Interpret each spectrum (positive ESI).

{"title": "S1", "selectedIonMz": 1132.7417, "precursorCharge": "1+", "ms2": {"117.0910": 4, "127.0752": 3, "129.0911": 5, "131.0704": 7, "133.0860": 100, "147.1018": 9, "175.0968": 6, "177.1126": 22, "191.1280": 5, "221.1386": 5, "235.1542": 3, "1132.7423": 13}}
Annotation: By mass alone: 147.1018 C7H15O3+, 131.0704 C6H11O3+, 129.0911 C7H13O2+. No formula scored well. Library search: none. RT 430 s.

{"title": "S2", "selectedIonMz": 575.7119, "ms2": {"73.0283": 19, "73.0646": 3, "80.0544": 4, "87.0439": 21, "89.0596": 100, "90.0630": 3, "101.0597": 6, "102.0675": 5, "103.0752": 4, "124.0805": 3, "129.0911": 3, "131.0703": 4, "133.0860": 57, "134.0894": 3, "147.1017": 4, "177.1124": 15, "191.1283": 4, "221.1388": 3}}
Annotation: By mass alone: 101.0597 C5H9O2+, 89.0596 C4H9O2+, 87.0439 C4H7O2+, 73.0283 C3H5O2+. No formula scored well. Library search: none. RT 430 s.

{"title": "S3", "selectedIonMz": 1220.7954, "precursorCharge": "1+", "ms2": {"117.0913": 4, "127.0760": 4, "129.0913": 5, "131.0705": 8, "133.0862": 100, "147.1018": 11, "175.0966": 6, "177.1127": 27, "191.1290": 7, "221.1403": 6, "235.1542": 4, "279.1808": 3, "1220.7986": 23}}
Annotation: By mass alone: 147.1018 C7H15O3+, 131.0705 C6H11O3+, 129.0913 C7H13O2+. No formula scored well. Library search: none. RT 431 s.

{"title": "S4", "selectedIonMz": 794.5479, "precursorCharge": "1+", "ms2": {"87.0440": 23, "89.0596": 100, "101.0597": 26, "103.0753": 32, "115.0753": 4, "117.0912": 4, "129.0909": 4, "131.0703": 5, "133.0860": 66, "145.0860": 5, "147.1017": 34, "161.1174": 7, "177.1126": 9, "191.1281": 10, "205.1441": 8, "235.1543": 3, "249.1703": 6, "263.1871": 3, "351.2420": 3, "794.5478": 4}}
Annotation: By mass alone: 161.1174 C8H17O3+, 147.1017 C7H15O3+, 103.0753 C5H11O2+, 101.0597 C5H9O2+, 89.0596 C4H9O2+, 87.0440 C4H7O2+. No formula scored well. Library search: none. RT 432 s.

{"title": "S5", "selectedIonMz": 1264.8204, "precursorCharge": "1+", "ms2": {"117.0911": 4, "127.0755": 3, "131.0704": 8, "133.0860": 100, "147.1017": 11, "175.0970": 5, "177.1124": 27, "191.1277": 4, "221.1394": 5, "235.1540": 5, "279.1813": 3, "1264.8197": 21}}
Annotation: By mass alone: 147.1017 C7H15O3+, 131.0704 C6H11O3+. No formula scored well. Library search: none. RT 433 s.

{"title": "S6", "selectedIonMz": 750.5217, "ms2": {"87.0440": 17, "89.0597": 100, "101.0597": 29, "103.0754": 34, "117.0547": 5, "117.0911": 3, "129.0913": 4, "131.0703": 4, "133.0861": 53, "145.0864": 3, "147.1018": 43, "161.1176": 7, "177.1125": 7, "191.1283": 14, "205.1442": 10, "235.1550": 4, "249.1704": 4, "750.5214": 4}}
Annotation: By mass alone: 161.1176 C8H17O3+, 147.1018 C7H15O3+, 103.0754 C5H11O2+, 101.0597 C5H9O2+, 89.0597 C4H9O2+, 87.0440 C4H7O2+. No formula scored well. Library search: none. RT 434 s.

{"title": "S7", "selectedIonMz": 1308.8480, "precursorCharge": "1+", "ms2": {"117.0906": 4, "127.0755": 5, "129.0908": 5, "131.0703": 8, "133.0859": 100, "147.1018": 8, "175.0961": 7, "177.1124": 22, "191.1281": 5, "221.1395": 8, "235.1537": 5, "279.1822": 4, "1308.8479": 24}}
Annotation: By mass alone: 147.1018 C7H15O3+, 131.0703 C6H11O3+. No formula scored well. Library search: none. RT 434 s.

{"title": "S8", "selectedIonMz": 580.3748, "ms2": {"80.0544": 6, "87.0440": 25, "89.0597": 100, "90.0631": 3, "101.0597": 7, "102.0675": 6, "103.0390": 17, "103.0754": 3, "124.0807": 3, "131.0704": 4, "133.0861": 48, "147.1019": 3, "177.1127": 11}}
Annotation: By mass alone: 103.0390 C4H7O3+, 101.0597 C5H9O2+, 89.0597 C4H9O2+, 87.0440 C4H7O2+. No formula scored well. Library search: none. RT 434 s.

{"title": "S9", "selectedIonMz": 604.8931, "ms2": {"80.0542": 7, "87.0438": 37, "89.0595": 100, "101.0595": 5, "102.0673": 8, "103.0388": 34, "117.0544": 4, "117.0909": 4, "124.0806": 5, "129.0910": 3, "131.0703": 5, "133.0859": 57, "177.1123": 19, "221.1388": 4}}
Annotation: By mass alone: 131.0703 C6H11O3+, 103.0388 C4H7O3+, 89.0595 C4H9O2+, 87.0438 C4H7O2+. No formula scored well. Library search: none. RT 435 s.

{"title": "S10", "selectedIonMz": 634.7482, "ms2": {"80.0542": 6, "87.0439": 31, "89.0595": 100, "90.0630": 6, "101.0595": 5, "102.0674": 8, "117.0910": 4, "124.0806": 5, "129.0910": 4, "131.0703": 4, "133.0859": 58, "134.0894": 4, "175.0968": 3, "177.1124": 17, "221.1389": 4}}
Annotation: By mass alone: 101.0595 C5H9O2+, 89.0595 C4H9O2+, 87.0439 C4H7O2+. No formula scored well. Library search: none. RT 436 s.

{"title": "S11", "selectedIonMz": 882.6003, "precursorCharge": "1+", "ms2": {"101.0598": [37, "C5H9O2+"], "103.0754": [38, "C5H11O2+"], "117.0546": [5, "C5H9O3+"], "117.0911": [4, "C6H13O2+"], "127.0756": 3, "129.0913": [8, "C7H13O2+"], "131.0705": [8, "C6H11O3+"], "131.1069": [4, "C7H15O2+"], "133.0861": 100, "145.0865": [5, "C7H13O3+"], "147.1019": [54, "C7H15O3+"], "161.1177": [5, "C8H17O3+"], "175.0970": [4, "C8H15O4+"], "177.1127": [16, "C8H17O4+"], "189.1134": 4, "191.1285": [21, "C9H19O4+"], "205.1446": 8, "235.1553": 8, "249.1707": [8, "C12H25O5+"], "293.1965": 4, "307.2120": [4, "C15H31O6+"], "882.5942": [14, "C41H88NO18+ precursor"]}}
Annotation: Ion formula probably C41H88NO18+. Estimated probability 0.52. RT 437 s.

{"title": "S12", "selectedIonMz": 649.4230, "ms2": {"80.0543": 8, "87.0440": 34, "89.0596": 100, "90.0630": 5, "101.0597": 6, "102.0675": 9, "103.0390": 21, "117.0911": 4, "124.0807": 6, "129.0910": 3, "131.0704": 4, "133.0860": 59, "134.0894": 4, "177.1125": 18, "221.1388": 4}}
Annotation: C29H62NO14+; most likely C29H58O14 as [M+NH4]+. No structure assigned. Class: Carboxylic acids and derivatives. What was isolated is the M+1 isotope of that ion. Estimated probability 0.90. RT 438 s.

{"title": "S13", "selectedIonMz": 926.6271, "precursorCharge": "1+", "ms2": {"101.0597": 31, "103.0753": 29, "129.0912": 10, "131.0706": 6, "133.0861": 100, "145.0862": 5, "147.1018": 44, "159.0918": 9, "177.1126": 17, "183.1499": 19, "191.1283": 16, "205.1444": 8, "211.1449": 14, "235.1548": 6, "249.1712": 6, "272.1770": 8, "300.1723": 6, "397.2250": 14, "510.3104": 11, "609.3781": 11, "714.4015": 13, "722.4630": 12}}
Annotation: By mass alone: 159.0918 C10H11N2+, 147.1018 C7H15O3+, 145.0862 C7H13O3+, 131.0706 C6H11O3+, 129.0912 C7H13O2+, 103.0753 C5H11O2+, 101.0597 C5H9O2+. No formula scored well. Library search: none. RT 438 s.

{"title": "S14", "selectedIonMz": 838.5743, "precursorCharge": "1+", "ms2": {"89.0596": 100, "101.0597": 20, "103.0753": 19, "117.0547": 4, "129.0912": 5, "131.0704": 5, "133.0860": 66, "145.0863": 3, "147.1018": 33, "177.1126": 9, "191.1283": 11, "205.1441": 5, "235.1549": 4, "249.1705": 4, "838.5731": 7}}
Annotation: By mass alone: 147.1018 C7H15O3+, 129.0912 C7H13O2+, 103.0753 C5H11O2+, 101.0597 C5H9O2+, 89.0596 C4H9O2+. No formula scored well. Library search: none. RT 439 s.

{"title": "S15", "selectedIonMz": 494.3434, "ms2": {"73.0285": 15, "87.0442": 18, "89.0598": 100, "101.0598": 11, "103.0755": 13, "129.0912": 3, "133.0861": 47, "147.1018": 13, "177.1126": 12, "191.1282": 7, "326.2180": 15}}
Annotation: By mass alone: 147.1018 C7H15O3+, 103.0755 C5H11O2+, 101.0598 C5H9O2+, 89.0598 C4H9O2+, 87.0442 C4H7O2+, 73.0285 C3H5O2+. No formula scored well. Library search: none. RT 440 s.

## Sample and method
Organism: Escherichia coli
Acquired on: Orbitrap ID-X
Method: Orbitrap ID-X LC-MS/MS
Extract: XAD resin
Title: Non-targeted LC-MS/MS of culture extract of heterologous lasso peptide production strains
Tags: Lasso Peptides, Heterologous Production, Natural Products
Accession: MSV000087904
